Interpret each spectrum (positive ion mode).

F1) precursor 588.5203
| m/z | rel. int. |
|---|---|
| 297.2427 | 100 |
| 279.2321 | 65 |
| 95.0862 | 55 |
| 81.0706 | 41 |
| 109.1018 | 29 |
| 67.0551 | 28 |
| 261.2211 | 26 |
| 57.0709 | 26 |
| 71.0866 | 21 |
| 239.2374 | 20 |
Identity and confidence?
Ranked ion formulas (unconfirmed): C34H70NO6+ (score 0.71, explains 76%). Top candidate: [M+NH4]+ of C34H66O6. Assuming C34H70NO6+: main product ions: 297.2427 C18H33O3+, 279.2321 C18H31O2+, 239.2374 C16H31O+, 109.1018 C8H13+, 95.0862 C7H11+, 81.0706 C6H9+, 71.0866 C5H11+, 67.0551 C5H7+, 57.0709 C4H9+. Retention time: 435 s.

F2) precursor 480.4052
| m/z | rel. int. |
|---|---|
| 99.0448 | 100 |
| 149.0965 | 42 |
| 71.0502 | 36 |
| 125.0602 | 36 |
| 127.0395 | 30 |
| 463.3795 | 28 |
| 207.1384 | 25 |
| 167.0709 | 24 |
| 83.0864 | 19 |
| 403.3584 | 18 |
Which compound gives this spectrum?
Likely formula C29H50O4 ([M+NH4]+, ion C29H54NO4+). Retention time: 439 s.
Peak formulas, by exact mass: 71.0502: C4H7O+; 83.0864: C6H11+; 99.0448: C5H7O2+; 125.0602: C7H9O2+; 127.0395: C6H7O3+; 149.0965: C10H13O+; 167.0709: C9H11O3+; 207.1384: C13H19O2+; 403.3584: C27H47O2+ loss of C2H7NO2; 463.3795: C29H51O4+ loss of NH3
Ranked candidates for C29H50O4 [M+NH4]+: Alpha-Tocospiro A, CC(=O)C1(O)C(C)=C(C)C(=O)C12CCC(C)(CCCC(C)CCCC(C)CCCC(C)C)O2 28%; CC(=O)C12OC(C)(CCCC(C)CCCC(C)CCCC(C)C)CCC1(O)C(=O)C(C)=C2C 5%; none of these 67%

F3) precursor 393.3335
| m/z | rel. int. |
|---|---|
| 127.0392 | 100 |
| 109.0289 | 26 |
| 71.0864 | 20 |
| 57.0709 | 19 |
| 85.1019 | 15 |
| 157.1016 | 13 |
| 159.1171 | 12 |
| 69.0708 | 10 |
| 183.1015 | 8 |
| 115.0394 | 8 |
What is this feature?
Fragments with one fitting formula: 159.1171 C12H15+, 157.1016 C12H13+, 127.0392 C6H7O3+, 115.0394 C5H7O3+, 109.0289 C6H5O2+, 85.1019 C6H13+. Retention time: 438 s.

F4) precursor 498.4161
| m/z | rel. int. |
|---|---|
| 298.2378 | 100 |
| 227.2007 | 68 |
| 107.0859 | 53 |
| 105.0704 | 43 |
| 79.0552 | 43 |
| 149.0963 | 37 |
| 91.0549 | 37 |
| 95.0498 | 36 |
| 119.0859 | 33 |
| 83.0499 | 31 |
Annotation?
Tentative composition C29H56NO5+. This ion alone may not settle the call. Retention time: 442 s.
Peak formulas, by exact mass: 79.0552: C6H7+; 83.0499: C5H7O+; 91.0549: C7H7+; 95.0498: C6H7O+; 105.0704: C8H9+; 107.0859: C8H11+; 119.0859: C9H11+; 149.0963: C10H13O+; 227.2007: C14H27O2+; 298.2378: C17H32NO3+

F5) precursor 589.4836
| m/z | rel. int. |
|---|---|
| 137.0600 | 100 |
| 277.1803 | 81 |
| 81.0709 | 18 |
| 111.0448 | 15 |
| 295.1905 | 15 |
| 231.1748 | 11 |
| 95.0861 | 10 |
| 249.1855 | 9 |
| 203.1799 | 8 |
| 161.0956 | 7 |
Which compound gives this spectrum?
Likely formula C37H64O5 ([M+H]+, ion C37H65O5+). This scan alone may not settle the call. Retention time: 442 s.
Peak formulas, by exact mass: 81.0709: C6H9+; 95.0861: C7H11+; 111.0448: C6H7O2+; 137.0600: C8H9O2+; 203.1799: C15H23+; 231.1748: C16H23O+; 249.1855: C16H25O2+; 277.1803: C17H25O3+; 295.1905: C17H27O4+

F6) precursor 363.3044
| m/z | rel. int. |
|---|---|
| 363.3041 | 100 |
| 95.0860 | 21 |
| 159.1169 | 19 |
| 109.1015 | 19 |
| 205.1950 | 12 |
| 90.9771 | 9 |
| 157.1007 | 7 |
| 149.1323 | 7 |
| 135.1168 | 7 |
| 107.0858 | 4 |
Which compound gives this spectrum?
Tentative composition C27H39+. Retention time: 434 s.
Peak formulas, by exact mass: 95.0860: C7H11+; 107.0858: C8H11+; 109.1015: C8H13+; 135.1168: C10H15+; 149.1323: C11H17+; 159.1169: C12H15+; 205.1950: C15H25+; 363.3041: C27H39+ (precursor)

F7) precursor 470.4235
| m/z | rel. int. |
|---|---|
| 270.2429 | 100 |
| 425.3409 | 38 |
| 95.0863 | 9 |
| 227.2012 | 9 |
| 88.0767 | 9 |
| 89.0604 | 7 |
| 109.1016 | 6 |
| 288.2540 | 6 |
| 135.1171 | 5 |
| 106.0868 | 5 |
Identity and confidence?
Fragments with one fitting formula: 109.1016 C8H13+, 95.0863 C7H11+, 89.0604 C4H9O2+. Retention time: 434 s.

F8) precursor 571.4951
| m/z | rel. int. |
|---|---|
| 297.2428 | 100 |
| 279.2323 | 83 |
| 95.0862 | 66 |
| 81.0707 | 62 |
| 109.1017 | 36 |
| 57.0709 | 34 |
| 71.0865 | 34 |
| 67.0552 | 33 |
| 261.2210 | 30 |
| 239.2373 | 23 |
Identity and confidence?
Fragments with one fitting formula: 109.1017 C8H13+, 95.0862 C7H11+, 81.0707 C6H9+. Ranked ion formulas (unconfirmed): C34H67O6+ (score 0.18, explains 75%). Retention time: 435 s.

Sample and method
Sample origin: Euonymus indicus
MS platform: Q Exactive
Study design: A toy ecometabolomics dataset of leaf extracts from many tropical plant species, each species sampled once or twice. It was built for a workshop on synthesising plant metabolomics with biodiversity and ecology. There is no treatment contrast.
Material: leaves
Extract: ethyl acetate (100%)
Method: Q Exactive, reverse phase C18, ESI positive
Project: sdiv ecometabolomics toydataset
Accession: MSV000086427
